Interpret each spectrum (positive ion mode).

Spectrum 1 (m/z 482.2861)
70.066   0.06 C4H8N+; 72.082   0.02 C4H10N+; 84.081   0.04 C5H10N+; 85.029   0.01 C4H5O2+;
86.097   0.07 C5H12N+; 95.061   0.01 C5H7N2+; 110.072   0.08 C5H8N3+; 112.087   0.01 C5H10N3+;
114.067   0.01 C4H8N3O+; 116.071   0.05 C5H10NO2+; 120.081   0.03 C8H10N+; 124.040   0.02 C6H6NO2+;
130.087   0.02 C6H12NO2+; 156.077   0.13 C6H10N3O2+; 213.123   0.02 C10H17N2O3+; 236.038   0.03;
255.135   0.01 C12H19N2O4+; 269.059   0.03; 320.162   0.01 C16H22N3O4+; 321.128   0.02;
337.187   0.02; 350.074   0.02; 418.108   0.02; 418.273   0.03 C23H36N3O4+ loss of CH2O2 + H2O;
436.281   0.15 C23H38N3O5+ loss of CH2O2; 438.297   0.03 C23H40N3O5+ loss of CO2; 464.277   0.13 C24H38N3O6+ loss of H2O; 482.287   1.00 C24H40N3O7+ precursor
Assignment: Ion C24H40N3O7+, likely [M+H]+ of C24H39N3O7; structure open. Class: Carboxylic acids and derivatives. (p = 0.76). tR 9.6 min.

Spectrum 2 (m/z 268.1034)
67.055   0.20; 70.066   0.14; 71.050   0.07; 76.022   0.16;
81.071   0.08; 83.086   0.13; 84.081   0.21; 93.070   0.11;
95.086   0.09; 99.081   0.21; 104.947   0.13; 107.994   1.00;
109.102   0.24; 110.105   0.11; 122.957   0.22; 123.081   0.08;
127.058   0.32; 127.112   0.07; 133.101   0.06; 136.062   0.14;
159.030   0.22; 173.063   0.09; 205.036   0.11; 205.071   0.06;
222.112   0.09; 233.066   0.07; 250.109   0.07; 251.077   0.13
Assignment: Precursor loses NH3 to 251.077, C5H8O4 to 136.062. By mass alone: 71.050 C4H7O+, 70.066 C4H8N+, 67.055 C5H7+. tR 9.6 min.

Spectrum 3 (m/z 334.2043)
70.066   0.16 C4H8N+; 71.086   0.34 C5H11+; 79.055   0.24 C6H7+; 81.071   0.54 C6H9+;
84.081   0.21 C5H10N+; 85.102   0.37 C6H13+; 86.097   0.20 C5H12N+; 93.070   0.18 C7H9+;
95.086   0.61 C7H11+; 99.081   0.75 C6H11O+; 105.070   0.16 C8H9+; 107.050   0.38 C7H7O+;
109.065   0.36 C7H9O+; 113.096   1.00 C7H13O+; 123.081   0.36 C8H11O+; 127.076   0.48 C7H11O2+;
129.055   0.16 C6H9O3+; 131.107   0.25 C7H15O2+; 146.060   0.17 C9H8NO+; 161.133   0.49 C12H17+;
175.148   0.33 C13H19+; 188.071   0.81 C11H10NO2+; 193.159   0.31 C13H21O+; 221.154   0.44 C14H21O2+;
239.165   0.61 C14H23O3+ loss of C5H5NO; 247.072   0.28; 317.179   0.32; 334.203   0.22 C19H28NO4+ precursor
Assignment: Best ion formula, uncertain: C19H28NO4+. (p = 0.74). tR 9.6 min.

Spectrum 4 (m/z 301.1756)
70.066   0.90 C4H8N+; 72.082   0.04; 84.081   0.15 C5H10N+; 86.097   0.06 C5H12N+;
89.060   0.04 C4H9O2+; 95.050   0.03; 110.072   0.04; 116.071   0.12 C5H10NO2+;
120.081   0.06 C8H10N+; 121.029   0.09 C7H5O2+; 128.071   0.25 C6H10NO2+; 130.086   0.03;
135.092   0.06 C8H11N2+; 137.060   0.04 C8H9O2+; 143.118   0.03; 153.102   0.05 C8H13N2O+;
155.070   0.03; 156.102   1.00 C8H14NO2+; 158.117   0.04; 159.092   0.03;
166.086   0.05 C9H12NO2+; 169.076   0.03; 184.097   0.30 C9H14NO3+; 188.071   0.03;
215.139   0.05 C10H19N2O3+ loss of C4H6O2; 254.175   0.05; 255.177   0.06; 266.081   0.04
Assignment: Ion C14H25N2O5+, likely [M+H]+ of C14H24N2O5; structure open. Class: Carboxylic acids and derivatives. (p = 0.77). tR 9.6 min.

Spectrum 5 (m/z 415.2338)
70.066   0.34 C4H8N+; 72.082   0.07 C4H10N+; 84.081   0.10 C5H10N+; 86.097   0.17 C5H12N+;
87.045   0.05 C4H7O2+; 89.060   1.00; 116.071   0.07 C5H10NO2+; 128.071   0.03;
130.065   0.14 C9H8N+; 130.086   0.04; 133.086   0.51; 159.092   0.22 C10H11N2+;
170.060   0.55 C11H8NO+; 176.107   0.03; 177.112   0.07; 183.149   0.03;
229.155   0.65 C11H21N2O3+; 229.192   0.03; 239.118   0.07 C15H15N2O+; 239.140   0.11 C12H19N2O3+;
256.145   0.07 C15H18N3O+; 263.139   0.05 C14H19N2O3+; 267.113   0.04 C16H15N2O2+; 284.140   0.04 C16H18N3O2+;
361.287   0.03; 379.297   0.12; 397.308   0.07; 398.208   0.06 C22H28N3O4+ loss of NH3
Assignment: [M+H]+ of C22H30N4O4; a weak lead is CCC(C)C(NC(=O)C1CCCN1C(=O)C(N)Cc1c[nH]c2ccccc12)C(=O)O or something close to it. (p = 0.52). tR 9.6 min.

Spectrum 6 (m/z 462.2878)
56.050   0.12 C3H6N+; 61.011   0.04; 71.086   0.04; 81.070   0.02;
83.086   0.03; 97.102   0.08 C7H13+; 99.081   0.04; 102.055   0.07 C4H8NO2+;
104.053   0.62 C4H10NS+; 107.086   0.02; 125.096   0.10 C8H13O+; 133.032   0.61 C5H9O2S+;
150.058   1.00 C5H12NO2S+; 189.112   0.03
Assignment: Best ion formula, uncertain: C23H44NO6S+. (p = 0.72). tR 9.6 min.

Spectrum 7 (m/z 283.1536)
89.060   0.35 C4H9O2+; 93.070   0.18 C7H9+; 95.050   0.29 C6H7O+; 95.086   0.17 C7H11+;
105.070   0.17 C8H9+; 107.086   0.23 C8H11+; 109.065   0.20 C7H9O+; 109.102   0.19 C8H13+;
111.044   0.14 C6H7O2+; 113.060   0.27 C6H9O2+; 119.086   0.26 C9H11+; 123.081   0.16 C8H11O+;
131.086   0.16 C10H11+; 133.101   0.14 C10H13+; 135.081   0.21 C9H11O+; 145.101   0.22 C11H13+;
146.060   0.53; 147.081   0.19 C10H11O+; 159.081   0.19; 159.117   0.30 C12H15+;
161.096   0.26 C11H13O+; 173.133   0.27 C13H17+; 175.076   0.14; 187.112   0.23 C13H15O+ loss of C2H8O4;
188.071   1.00; 201.128   0.21 C14H17O+ loss of CH6O4; 207.102   0.21 C12H15O3+ loss of C3H8O2; 247.133   0.15 C15H19O3+ loss of 2 H2O
Assignment: Ion C15H23O5+, likely [M+H]+ of C15H22O5; structure open. (p = 0.80). tR 9.6 min.
Chance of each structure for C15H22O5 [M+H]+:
artemisinin, CC1CCC2C(C)C(=O)OC3OC4(C)CCC1C32OO4, p=0.16
CC(C=CC1(O)C2(C)COC1(C)CC(O)C2)=CC(=O)O, p=0.08
none of these, p=0.76

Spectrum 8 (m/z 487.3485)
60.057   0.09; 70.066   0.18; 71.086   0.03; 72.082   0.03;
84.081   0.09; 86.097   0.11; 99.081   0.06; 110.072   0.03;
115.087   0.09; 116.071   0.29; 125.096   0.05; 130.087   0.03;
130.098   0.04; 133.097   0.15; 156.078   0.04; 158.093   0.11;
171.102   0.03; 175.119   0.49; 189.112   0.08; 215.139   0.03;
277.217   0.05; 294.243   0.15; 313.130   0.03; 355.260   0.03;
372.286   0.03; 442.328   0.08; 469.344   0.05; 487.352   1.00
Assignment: Candidate ion formulas, none certain: C24H47N4O6+ (96% of fragment height). The first would be C24H46N4O6 as [M+H]+. If C24H47N4O6+: fragment formulas: 442.328 C23H44N3O5+, 372.286 C19H38N3O4+, 355.260 C19H35N2O4+, 294.243 C18H32NO2+, 277.217 C18H29O2+, 215.139 C10H19N2O3+, 189.112 C9H17O4+, 175.119 C6H15N4O2+, 171.102 C9H15O3+, 158.093 C6H12N3O2+, 156.078 C6H10N3O2+, 133.097 C5H13N2O2+, 130.098 C5H12N3O+, 130.087 C6H12NO2+, 125.096 C8H13O+, 116.071 C5H10NO2+, 115.087 C5H11N2O+, 110.072 C5H8N3+, 99.081 C6H11O+, 86.097 C5H12N+, 84.081 C5H10N+, 72.082 C4H10N+, 71.086 C5H11+, 70.066 C4H8N+. Precursor loses CH3NO to 442.328. tR 9.6 min.

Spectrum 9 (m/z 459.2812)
70.066   0.06 C4H8N+; 72.082   0.13 C4H10N+; 84.081   0.10 C5H10N+; 86.097   0.25 C5H12N+;
87.045   0.07 C4H7O2+; 89.060   1.00 C4H9O2+; 116.071   0.02; 128.071   0.02;
130.087   0.12 C6H12NO2+; 133.086   0.36 C6H13O3+; 147.113   0.07 C6H15N2O2+; 150.059   0.02;
177.112   0.03; 187.108   0.03; 201.124   0.23 C9H17N2O3+; 229.118   0.09 C10H17N2O4+;
231.171   0.04; 259.097   0.04; 269.223   0.03; 318.134   0.03;
341.244   0.04; 423.322   0.02
Assignment: [M+H]+ of C21H38N4O7; a weak lead is CCC(C)C(N)C(=O)NC(CC(C)C)C(=O)NC(CC(=O)O)C(=O)NC(C(=O)O)C(C)C or something close to it. Class: Polypeptides. A better scan would help confirm this. (p = 0.51). tR 9.6 min.

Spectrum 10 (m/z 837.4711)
70.066   0.15 C4H8N+; 72.081   0.14 C4H10N+; 74.061   0.07 C3H8NO+; 86.097   0.03;
98.060   0.04; 126.055   0.09 C6H8NO2+; 167.118   0.03; 169.134   0.10 C9H17N2O+;
181.097   0.03; 185.092   0.02; 195.077   0.05 C9H11N2O3+; 195.113   0.08 C10H15N2O2+;
197.128   0.25 C10H17N2O2+; 213.087   0.05 C9H13N2O4+; 217.155   0.06 C10H21N2O3+; 278.114   0.05 C13H16N3O4+;
294.181   0.15 C15H24N3O3+; 296.124   0.33; 312.192   0.10; 314.135   0.11 C13H20N3O6+;
314.207   0.29; 409.208   0.02; 411.260   1.00; 412.263   0.04
Assignment: Best ion formula, uncertain: C39H65N8O12+. (p = 0.56). tR 9.6 min.

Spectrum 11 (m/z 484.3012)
70.066   0.01; 83.061   0.01 C4H7N2+; 86.097   0.01; 95.061   0.03 C5H7N2+;
97.102   0.01; 99.081   0.01; 110.071   0.20 C5H8N3+; 112.087   0.05 C5H10N3+;
113.071   0.01; 116.071   0.01; 125.096   0.01; 139.112   0.01;
151.112   0.01; 156.077   0.28 C6H10N3O2+; 193.122   0.01; 211.132   0.01;
293.211   0.02; 420.286   0.05 C23H38N3O4+ loss of CH2O2 + H2O; 422.301   0.01; 423.285   0.01;
438.296   0.30 C23H40N3O5+ loss of CH2O2; 439.285   0.02; 440.312   0.05 C23H42N3O5+ loss of CO2; 466.291   0.10 C24H40N3O6+ loss of H2O;
484.301   1.00 C24H42N3O7+ precursor
Assignment: Best ion formula, uncertain: C24H42N3O7+. Another ion of the same compound would help confirm this. (p = 0.66). tR 9.6 min.

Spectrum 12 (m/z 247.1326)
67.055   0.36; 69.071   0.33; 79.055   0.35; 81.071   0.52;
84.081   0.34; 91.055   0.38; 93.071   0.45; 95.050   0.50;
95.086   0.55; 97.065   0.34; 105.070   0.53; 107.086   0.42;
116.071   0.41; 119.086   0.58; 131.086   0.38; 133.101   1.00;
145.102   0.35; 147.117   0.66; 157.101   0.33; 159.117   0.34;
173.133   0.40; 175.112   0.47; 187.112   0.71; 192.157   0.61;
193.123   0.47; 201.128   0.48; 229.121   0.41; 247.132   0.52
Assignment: Precursor loses CH2O2 to 201.128, C2H4O2 to 187.112, C2H2O3 to 173.133. By mass alone: 173.133 C13H17+, 159.117 C12H15+, 157.101 C12H13+, 147.117 C11H15+, 145.102 C11H13+, 133.101 C10H13+, 131.086 C10H11+, 119.086 C9H11+, 107.086 C8H11+, 105.070 C8H9+, 97.065 C6H9O+, 95.086 C7H11+, 95.050 C6H7O+, 93.071 C7H9+, 91.055 C7H7+, 84.081 C5H10N+, 81.071 C6H9+, 79.055 C6H7+, 69.071 C5H9+, 67.055 C5H7+. Commonly read as 91.055 (benzyl or tropylium), 84.081 (lysine or pipecolate immonium), though other structures fit. tR 9.6 min.

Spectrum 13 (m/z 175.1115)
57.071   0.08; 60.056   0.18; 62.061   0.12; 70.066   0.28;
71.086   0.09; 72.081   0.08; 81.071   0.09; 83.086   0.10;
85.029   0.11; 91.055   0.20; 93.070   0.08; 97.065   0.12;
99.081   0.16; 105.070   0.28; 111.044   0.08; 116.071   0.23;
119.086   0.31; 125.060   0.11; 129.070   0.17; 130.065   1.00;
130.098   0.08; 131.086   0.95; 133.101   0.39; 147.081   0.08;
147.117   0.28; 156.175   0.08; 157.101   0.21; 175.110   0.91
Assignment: Precursor loses H2O to 157.101, CO to 147.117, C2H2O to 133.101, C2H6O to 129.070. By mass alone: 157.101 C12H13+, 147.117 C11H15+, 133.101 C10H13+, 131.086 C10H11+, 130.065 C9H8N+, 129.070 C10H9+, 119.086 C9H11+, 105.070 C8H9+, 99.081 C6H11O+, 97.065 C6H9O+, 93.070 C7H9+, 91.055 C7H7+, 83.086 C6H11+, 81.071 C6H9+, 71.086 C5H11+, 57.071 C4H9+. Commonly read as 130.065 (indole methylene), 91.055 (benzyl or tropylium), though other structures fit. tR 9.6 min.

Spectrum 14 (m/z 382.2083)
60.056   0.11; 70.066   0.47 C4H8N+; 72.082   0.11 C4H10N+; 80.050   0.11 C5H6N+;
84.081   0.17 C5H10N+; 86.097   0.13 C5H12N+; 110.072   0.13 C5H8N3+; 112.087   0.26 C5H10N3+;
116.071   0.26 C5H10NO2+; 136.112   0.63 C9H14N+; 152.057   0.12; 158.093   0.17 C6H12N3O2+;
175.119   1.00 C6H15N4O2+; 183.149   0.08 C10H19N2O+; 206.129   0.63 C11H16N3O+; 207.113   0.24 C11H15N2O2+;
278.187   0.07 C15H24N3O2+; 279.171   0.17 C15H23N2O3+; 293.104   0.11; 304.166   0.07 C16H22N3O3+ loss of CH6N2O2;
305.150   0.20 C16H21N2O4+ loss of CH7N3O; 318.169   0.15 C16H22N4O3+•; 321.192   0.08 C16H25N4O3+ loss of CH3NO2; 338.219   0.47 C16H28N5O3+ loss of CO2;
346.202   0.13; 364.175   0.15 C17H24N4O5+•; 364.211   0.12; 382.209   0.42 C17H28N5O5+ precursor
Assignment: Best ion formula, uncertain: C17H28N5O5+. The call may need more than this one scan. (p = 0.64). tR 9.7 min.
Chance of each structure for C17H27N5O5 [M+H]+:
CC(=O)N1CCCC1C(=O)NC(C)C(=O)NCC(=O)N1CCCC1C(N)=O (in silico), p=0.10
none of these, p=0.90

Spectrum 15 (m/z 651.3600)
70.066   0.08 C4H8N+; 84.081   0.03; 86.097   0.25 C5H12N+; 116.071   0.35 C5H10NO2+;
120.081   0.10 C8H10N+; 212.128   0.17 C11H18NO3+; 228.102   0.07 C14H14NO2+; 229.155   0.19 C11H21N2O3+;
230.139   0.08 C11H20NO4+; 233.165   0.16 C14H21N2O+; 246.113   0.07 C14H16NO3+; 261.160   0.19 C15H21N2O2+;
264.123   0.39 C14H18NO4+; 282.134   0.13 C14H20NO5+; 311.176   0.73 C19H23N2O2+; 313.191   0.05 C19H25N2O2+;
323.176   0.09 C20H23N2O2+; 331.202   0.05 C19H27N2O3+; 339.171   0.47 C20H23N2O3+; 341.186   1.00 C20H25N2O3+;
351.170   0.10 C21H23N2O3+; 359.197   0.99 C20H27N2O4+; 369.181   0.38 C21H25N2O4+; 377.208   0.25 C20H29N2O5+;
387.192   0.43 C21H27N2O5+; 405.203   0.07 C21H29N2O6+; 452.255   0.09; 482.266   0.06
Assignment: Best ion formula, uncertain: C32H51N4O10+. (p = 0.64). tR 9.7 min.

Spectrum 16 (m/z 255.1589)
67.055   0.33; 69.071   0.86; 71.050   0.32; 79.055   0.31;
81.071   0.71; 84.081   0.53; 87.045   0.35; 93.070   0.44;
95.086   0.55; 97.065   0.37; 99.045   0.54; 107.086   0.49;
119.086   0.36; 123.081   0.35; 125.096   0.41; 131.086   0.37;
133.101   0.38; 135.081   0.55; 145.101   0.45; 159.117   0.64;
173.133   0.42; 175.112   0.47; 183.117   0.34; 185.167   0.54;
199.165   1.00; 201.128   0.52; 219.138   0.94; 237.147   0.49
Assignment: Precursor loses 2 H2O to 219.138, 3 H2O to 201.128. By mass alone: 133.101 C10H13+, 119.086 C9H11+, 107.086 C8H11+, 99.045 C5H7O2+, 97.065 C6H9O+, 95.086 C7H11+, 93.070 C7H9+, 87.045 C4H7O2+, 84.081 C5H10N+, 81.071 C6H9+, 79.055 C6H7+, 71.050 C4H7O+, 69.071 C5H9+, 67.055 C5H7+. Commonly read as 84.081 (lysine or pipecolate immonium), though other structures fit. tR 9.7 min.

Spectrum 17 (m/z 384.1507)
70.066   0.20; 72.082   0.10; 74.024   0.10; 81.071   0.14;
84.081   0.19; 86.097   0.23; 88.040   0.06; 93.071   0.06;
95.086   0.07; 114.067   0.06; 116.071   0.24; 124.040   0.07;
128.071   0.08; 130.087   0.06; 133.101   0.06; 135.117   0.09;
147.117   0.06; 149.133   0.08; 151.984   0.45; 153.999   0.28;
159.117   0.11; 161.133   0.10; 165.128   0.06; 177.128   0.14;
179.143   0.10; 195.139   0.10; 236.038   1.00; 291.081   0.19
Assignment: By mass alone: 161.133 C12H17+, 159.117 C12H15+, 149.133 C11H17+, 147.117 C11H15+, 135.117 C10H15+, 133.101 C10H13+, 116.071 C5H10NO2+, 95.086 C7H11+, 93.071 C7H9+, 88.040 C3H6NO2+, 86.097 C5H12N+, 84.081 C5H10N+, 81.071 C6H9+, 74.024 C2H4NO2+, 72.082 C4H10N+, 70.066 C4H8N+. Commonly read as 86.097 (leucine or isoleucine immonium), 84.081 (lysine or pipecolate immonium), 70.066 (proline immonium), though other structures fit. tR 9.7 min.

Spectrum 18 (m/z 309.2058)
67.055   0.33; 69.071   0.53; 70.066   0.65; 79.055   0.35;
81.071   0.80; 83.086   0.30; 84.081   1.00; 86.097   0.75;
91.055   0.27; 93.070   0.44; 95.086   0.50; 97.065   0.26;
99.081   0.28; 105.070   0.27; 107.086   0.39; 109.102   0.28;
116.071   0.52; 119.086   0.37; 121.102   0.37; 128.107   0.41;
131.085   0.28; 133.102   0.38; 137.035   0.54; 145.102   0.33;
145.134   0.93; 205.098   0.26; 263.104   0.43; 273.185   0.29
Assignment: Precursor loses 2 H2O to 273.185. By mass alone: 145.102 C11H13+, 133.102 C10H13+, 131.085 C10H11+, 121.102 C9H13+, 119.086 C9H11+, 116.071 C5H10NO2+, 109.102 C8H13+, 107.086 C8H11+, 105.070 C8H9+, 99.081 C6H11O+, 97.065 C6H9O+, 95.086 C7H11+, 93.070 C7H9+, 91.055 C7H7+, 86.097 C5H12N+, 84.081 C5H10N+, 83.086 C6H11+, 81.071 C6H9+, 79.055 C6H7+, 70.066 C4H8N+, 69.071 C5H9+, 67.055 C5H7+. Commonly read as 91.055 (benzyl or tropylium), 86.097 (leucine or isoleucine immonium), 84.081 (lysine or pipecolate immonium), though other structures fit. tR 9.7 min.

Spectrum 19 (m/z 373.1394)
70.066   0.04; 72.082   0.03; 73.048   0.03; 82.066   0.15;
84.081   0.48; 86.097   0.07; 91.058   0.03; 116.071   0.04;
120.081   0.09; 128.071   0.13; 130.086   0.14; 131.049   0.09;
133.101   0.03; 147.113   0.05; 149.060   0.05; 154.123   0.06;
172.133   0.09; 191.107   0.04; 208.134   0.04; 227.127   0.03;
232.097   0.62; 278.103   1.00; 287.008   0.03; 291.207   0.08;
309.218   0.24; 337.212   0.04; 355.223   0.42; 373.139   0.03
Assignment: Candidate ion formulas, none certain: C19H21N2O6+ (79% of fragment height). By mass alone: 147.113 C6H15N2O2+, 120.081 C8H10N+, 86.097 C5H12N+, 84.081 C5H10N+, 82.066 C5H8N+. Commonly read as 84.081 (lysine or pipecolate immonium), though other structures fit. tR 9.7 min.

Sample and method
Organism: Mus musculus
Mass spectrometer: Q-Exactive
Study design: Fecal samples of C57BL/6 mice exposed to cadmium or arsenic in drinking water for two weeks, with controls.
Medium: drinking water
Method: nanoLC Q-Exactive positive DDA
Strain: C57BL/6
Time: 2 weeks exposure
Material: feces
Title: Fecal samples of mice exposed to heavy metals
